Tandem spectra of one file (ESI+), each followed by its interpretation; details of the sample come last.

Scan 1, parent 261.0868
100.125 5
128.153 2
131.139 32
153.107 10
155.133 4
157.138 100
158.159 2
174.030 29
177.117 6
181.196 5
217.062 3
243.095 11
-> Composition C8H18N2NaO4S+; not identified further. This scan alone may not settle the call. Much of the strong signal is not assigned to this ion. Retention 1.8 min.

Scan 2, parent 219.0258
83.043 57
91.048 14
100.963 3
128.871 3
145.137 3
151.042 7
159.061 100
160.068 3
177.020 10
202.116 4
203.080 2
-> Reads as inorganic or metal-containing ion. This scan alone may not settle the call. Retention 1.9 min.

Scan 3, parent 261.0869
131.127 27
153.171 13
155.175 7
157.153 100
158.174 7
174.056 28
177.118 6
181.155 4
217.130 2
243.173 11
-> Composition C8H18N2NaO4S+; not identified further. This scan alone may not settle the call. Much of the strong signal is not assigned to this ion. Retention 1.9 min.

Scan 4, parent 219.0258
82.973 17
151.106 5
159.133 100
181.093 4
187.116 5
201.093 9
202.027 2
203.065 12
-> Reads as inorganic or metal-containing ion. This scan alone may not settle the call. Retention 1.9 min.

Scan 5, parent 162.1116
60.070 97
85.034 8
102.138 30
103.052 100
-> Best ion formula, uncertain: C7H16NO3+. This scan alone may not settle the call. Much of the strong signal is not assigned to this ion. Retention 1.9 min.

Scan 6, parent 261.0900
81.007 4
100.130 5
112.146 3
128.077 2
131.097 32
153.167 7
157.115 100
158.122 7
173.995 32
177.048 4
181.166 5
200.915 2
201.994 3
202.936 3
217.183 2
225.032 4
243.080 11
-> Composition C8H18N2NaO4S+; not identified further. This scan alone may not settle the call. Retention 1.9 min.

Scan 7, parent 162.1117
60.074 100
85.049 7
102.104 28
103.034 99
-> Best ion formula, uncertain: C7H16NO3+. This scan alone may not settle the call. Much of the strong signal is not assigned to this ion. Retention 1.9 min.

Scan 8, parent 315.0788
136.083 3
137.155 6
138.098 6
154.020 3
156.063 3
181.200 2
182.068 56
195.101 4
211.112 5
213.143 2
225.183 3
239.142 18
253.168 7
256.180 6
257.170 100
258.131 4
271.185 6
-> Best ion formula, uncertain: C10H16N2NaO8+. This scan alone may not settle the call. Much of the strong signal is not assigned to this ion. Retention 1.9 min.

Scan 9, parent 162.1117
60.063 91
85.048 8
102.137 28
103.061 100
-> Best ion formula, uncertain: C7H16NO3+. This scan alone may not settle the call. Much of the strong signal is not assigned to this ion. Retention 1.9 min.

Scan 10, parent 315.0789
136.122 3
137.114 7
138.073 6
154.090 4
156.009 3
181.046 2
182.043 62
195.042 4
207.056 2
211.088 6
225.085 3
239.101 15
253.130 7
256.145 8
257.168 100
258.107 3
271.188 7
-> Composition C10H16N2NaO8+; not identified further. This scan alone may not settle the call. Much of the strong signal is not assigned to this ion. Retention 1.9 min.

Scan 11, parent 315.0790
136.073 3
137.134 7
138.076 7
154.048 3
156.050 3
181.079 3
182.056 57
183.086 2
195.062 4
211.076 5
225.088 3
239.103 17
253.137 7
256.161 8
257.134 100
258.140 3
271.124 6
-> Composition C10H16N2NaO8+; not identified further. This scan alone may not settle the call. Much of the strong signal is not assigned to this ion. Retention 1.9 min.

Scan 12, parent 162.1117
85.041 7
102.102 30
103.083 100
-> Best ion formula, uncertain: C7H16NO3+. This scan alone may not settle the call. Much of the strong signal is not assigned to this ion. Retention 1.9 min.

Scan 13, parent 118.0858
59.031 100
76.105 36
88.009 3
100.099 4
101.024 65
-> Best ion formula, uncertain: C5H12NO2+. This scan alone may not settle the call. Much of the strong signal is not assigned to this ion. Retention 1.9 min.

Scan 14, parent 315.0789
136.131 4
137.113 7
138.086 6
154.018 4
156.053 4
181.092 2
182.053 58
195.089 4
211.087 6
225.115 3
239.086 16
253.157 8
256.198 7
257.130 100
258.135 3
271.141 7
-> Composition C10H16N2NaO8+; not identified further. This scan alone may not settle the call. Much of the strong signal is not assigned to this ion. Retention 1.9 min.

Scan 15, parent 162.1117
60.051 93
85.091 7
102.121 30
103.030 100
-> Best ion formula, uncertain: C7H16NO3+. This scan alone may not settle the call. Much of the strong signal is not assigned to this ion. Retention 2.0 min.

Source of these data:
Acquired on: LTQ Orbitrap Velos (Thermo Scientific)
Run type: pooled QC
Dataset: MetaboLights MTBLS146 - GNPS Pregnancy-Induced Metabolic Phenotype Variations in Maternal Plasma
Tags: Homo sapiens
